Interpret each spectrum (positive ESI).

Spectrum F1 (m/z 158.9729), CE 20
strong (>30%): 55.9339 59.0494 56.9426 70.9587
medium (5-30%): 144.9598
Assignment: Reads as inorganic or metal-containing ion. A better scan would help confirm this. (p = 0.78). Retention time: 1315 s.

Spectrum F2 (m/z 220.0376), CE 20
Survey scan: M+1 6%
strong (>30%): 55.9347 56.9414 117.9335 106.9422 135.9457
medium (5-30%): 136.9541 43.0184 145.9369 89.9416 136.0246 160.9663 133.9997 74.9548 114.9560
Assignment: Reads as inorganic or metal-containing ion. (p = 0.65). Retention time: 1315 s.

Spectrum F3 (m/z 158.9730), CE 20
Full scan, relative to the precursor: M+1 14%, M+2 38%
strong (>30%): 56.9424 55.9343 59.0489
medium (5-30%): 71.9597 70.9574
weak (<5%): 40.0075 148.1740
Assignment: Reads as inorganic or metal-containing ion. A better scan would help confirm this. (p = 0.78). Retention time: 1314 s.

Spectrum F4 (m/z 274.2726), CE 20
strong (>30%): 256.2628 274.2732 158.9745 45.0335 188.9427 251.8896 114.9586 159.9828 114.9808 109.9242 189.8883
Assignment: Ion formula C16H36NO2+; adduct and structure open. Some main peaks are unassigned, so the spectrum may be mixed. The spectrum may be mixed. Retention time: 1312 s.

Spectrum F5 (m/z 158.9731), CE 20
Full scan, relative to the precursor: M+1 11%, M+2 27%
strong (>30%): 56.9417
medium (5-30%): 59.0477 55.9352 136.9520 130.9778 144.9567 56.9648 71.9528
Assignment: Reads as inorganic or metal-containing ion. A better scan would help confirm this. (p = 0.78). Retention time: 1314 s.

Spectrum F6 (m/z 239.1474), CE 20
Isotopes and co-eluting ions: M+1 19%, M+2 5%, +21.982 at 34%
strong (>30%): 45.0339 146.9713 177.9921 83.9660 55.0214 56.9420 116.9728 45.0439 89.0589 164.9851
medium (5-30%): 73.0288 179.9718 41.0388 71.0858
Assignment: Ion formula C10H23O6+; adduct and structure open. A better scan would help confirm this. Some main peaks are unassigned, so the spectrum may be mixed. Retention time: 1315 s.

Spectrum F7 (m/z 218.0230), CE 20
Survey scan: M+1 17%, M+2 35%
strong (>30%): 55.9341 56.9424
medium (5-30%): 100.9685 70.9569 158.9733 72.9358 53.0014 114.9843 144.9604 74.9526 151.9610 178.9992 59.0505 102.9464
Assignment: Reads as inorganic or metal-containing ion. (p = 0.65). Retention time: 1313 s.

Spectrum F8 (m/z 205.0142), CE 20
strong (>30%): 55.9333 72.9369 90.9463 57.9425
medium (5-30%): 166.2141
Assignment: Reads as inorganic or metal-containing ion. (p = 0.65). Retention time: 1312 s.

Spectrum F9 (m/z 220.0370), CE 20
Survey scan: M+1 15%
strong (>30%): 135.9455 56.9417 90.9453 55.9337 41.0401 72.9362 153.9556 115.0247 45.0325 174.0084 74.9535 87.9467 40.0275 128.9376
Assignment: Reads as inorganic or metal-containing ion. (p = 0.65). Retention time: 1315 s.

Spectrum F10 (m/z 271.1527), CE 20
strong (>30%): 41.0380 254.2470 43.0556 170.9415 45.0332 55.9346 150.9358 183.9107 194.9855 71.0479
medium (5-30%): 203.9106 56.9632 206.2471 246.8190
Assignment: Small ions: 45.0332 C2H5O+, 41.0380 C3H5+. No formula scored well. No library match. The spectrum may be mixed. Retention time: 1313 s.

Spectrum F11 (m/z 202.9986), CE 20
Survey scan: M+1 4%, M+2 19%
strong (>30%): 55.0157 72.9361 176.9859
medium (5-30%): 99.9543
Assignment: Reads as inorganic or metal-containing ion. (p = 0.65). Retention time: 1311 s.

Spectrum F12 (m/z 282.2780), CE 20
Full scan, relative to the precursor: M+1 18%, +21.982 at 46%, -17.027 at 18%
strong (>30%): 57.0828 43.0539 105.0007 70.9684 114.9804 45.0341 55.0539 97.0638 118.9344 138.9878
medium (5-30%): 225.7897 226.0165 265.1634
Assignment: Ion formula probably C18H36NO+. Some main peaks are unassigned, so the spectrum may be mixed. Retention time: 1314 s.

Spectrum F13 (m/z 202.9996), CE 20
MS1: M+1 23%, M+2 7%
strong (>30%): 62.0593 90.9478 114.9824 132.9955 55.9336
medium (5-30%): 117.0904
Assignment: Reads as inorganic or metal-containing ion. (p = 0.80). Retention time: 1313 s.

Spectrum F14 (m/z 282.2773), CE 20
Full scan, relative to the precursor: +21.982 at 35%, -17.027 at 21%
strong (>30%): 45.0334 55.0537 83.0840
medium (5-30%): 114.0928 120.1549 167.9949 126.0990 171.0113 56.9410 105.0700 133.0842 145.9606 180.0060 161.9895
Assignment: Ion formula probably C18H36NO+. A better scan would help confirm this. Retention time: 1314 s.

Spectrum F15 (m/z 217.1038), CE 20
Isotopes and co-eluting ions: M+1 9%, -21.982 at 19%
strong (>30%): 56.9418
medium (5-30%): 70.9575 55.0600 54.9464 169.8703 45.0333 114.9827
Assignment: Reads as inorganic or metal-containing ion. (p = 0.80). Retention time: 1314 s.

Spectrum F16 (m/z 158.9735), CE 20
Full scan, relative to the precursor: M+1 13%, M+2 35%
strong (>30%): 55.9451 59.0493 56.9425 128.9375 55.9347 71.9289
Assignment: Reads as inorganic or metal-containing ion. (p = 0.80). Retention time: 1311 s.

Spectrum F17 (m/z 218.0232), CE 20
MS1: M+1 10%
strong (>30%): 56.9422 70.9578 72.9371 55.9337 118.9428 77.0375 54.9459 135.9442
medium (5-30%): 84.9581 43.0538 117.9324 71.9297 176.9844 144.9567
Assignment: Reads as inorganic or metal-containing ion. (p = 0.65). Retention time: 1312 s.

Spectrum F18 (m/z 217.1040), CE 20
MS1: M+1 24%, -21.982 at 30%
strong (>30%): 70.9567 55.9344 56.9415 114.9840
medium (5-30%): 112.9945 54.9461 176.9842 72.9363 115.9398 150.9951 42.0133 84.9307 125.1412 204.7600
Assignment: Reads as inorganic or metal-containing ion. (p = 0.80). Retention time: 1315 s.

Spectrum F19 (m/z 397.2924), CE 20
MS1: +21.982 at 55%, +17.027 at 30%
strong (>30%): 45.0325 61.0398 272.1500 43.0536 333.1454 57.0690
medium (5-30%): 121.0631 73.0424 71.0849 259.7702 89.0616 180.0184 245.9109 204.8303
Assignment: Ion formula probably C23H41O5+. A better scan would help confirm this. Some main peaks are unassigned, so the spectrum may be mixed. Retention time: 1313 s.

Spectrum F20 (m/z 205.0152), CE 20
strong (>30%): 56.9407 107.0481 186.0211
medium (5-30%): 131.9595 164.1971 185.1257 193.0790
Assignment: Reads as inorganic or metal-containing ion. A better scan would help confirm this. (p = 0.77). Retention time: 1315 s.

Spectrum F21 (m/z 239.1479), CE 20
strong (>30%): 45.0343 [C2H5O+ (loss of C8H18O5)]
medium (5-30%): 55.9367 57.0699 [C4H9+ (loss of C6H14O6)] 147.9811 206.9922 177.9892 165.1588 159.9810
Assignment: Likely formula C10H22O6 ([M+H]+, ion C10H23O6+). A better scan would help confirm this. (p = 0.92) The spectrum may be mixed. Retention time: 1313 s.
Chance of each structure for C10H22O6 [M+H]+: pentaethylene glycol, OCCOCCOCCOCCOCCO, p=46%; none of these, p=54%

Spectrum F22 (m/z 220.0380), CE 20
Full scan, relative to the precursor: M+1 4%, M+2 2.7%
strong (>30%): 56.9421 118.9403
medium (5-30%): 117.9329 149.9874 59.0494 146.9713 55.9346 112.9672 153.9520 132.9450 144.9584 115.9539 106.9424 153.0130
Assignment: Reads as inorganic or metal-containing ion. (p = 0.65). Retention time: 1316 s.

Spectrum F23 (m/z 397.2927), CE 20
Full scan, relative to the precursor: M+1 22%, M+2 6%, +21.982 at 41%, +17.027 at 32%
strong (>30%): 45.0332 [C2H5O+] 71.0860 [C5H11+] 57.0694 [C4H9+] 43.0548 [C3H7+] 291.2300 [C19H31O2+ (loss of C4H10O3)] 41.0379 [C3H5+]
medium (5-30%): 278.8837 386.8956 43.0259 189.8584 324.0450 335.9800 110.9537 144.8673
Assignment: Ion formula probably C23H41O5+. (p = 0.69). Retention time: 1313 s.

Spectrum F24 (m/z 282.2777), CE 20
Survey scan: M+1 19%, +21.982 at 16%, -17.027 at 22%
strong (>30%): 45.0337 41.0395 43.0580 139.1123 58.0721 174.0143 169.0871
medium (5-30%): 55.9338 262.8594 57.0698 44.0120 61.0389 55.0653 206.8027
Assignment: Ion formula probably C18H36NO+. Retention time: 1312 s.

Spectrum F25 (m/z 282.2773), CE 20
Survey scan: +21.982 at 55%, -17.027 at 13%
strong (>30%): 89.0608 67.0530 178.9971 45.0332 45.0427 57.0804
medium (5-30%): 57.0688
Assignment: Ion formula probably C18H36NO+. A better scan would help confirm this. Some main peaks are unassigned, so the spectrum may be mixed. Retention time: 1311 s.

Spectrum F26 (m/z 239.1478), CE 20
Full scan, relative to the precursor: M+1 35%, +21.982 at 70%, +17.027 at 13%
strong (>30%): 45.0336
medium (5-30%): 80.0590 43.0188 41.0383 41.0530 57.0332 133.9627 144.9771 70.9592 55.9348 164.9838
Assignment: Small ions: 57.0332 C3H5O+, 45.0336 C2H5O+, 41.0383 C3H5+. No formula scored well. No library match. Retention time: 1312 s.

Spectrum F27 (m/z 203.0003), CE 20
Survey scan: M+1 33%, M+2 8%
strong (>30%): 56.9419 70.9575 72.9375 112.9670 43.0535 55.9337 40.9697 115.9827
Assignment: Reads as inorganic or metal-containing ion. (p = 0.65). Retention time: 1311 s.

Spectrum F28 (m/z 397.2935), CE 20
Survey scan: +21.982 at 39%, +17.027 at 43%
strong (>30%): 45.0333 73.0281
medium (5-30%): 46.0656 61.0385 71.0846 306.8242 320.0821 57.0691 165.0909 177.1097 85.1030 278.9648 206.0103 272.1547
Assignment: Ion formula probably C23H41O5+. A better scan would help confirm this. Retention time: 1314 s.

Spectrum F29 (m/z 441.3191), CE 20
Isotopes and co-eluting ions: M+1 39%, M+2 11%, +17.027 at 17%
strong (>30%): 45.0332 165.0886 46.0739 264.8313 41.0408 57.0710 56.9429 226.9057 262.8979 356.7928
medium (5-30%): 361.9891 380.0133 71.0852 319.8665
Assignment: Ion formula probably C25H45O6+. A better scan would help confirm this. Some main peaks are unassigned, so the spectrum may be mixed. Retention time: 1311 s.

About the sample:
Species: Homo sapiens
Mass spectrometer: Bruker TIMS tof MS
Run details: extract: FASP residue (concentrate); material: urine; chromatography: Reversed phase; Bruker Intensity Solo 1.8 C18-2 (2.1 × 100 mm 1.8 μm 90 Å)
Title: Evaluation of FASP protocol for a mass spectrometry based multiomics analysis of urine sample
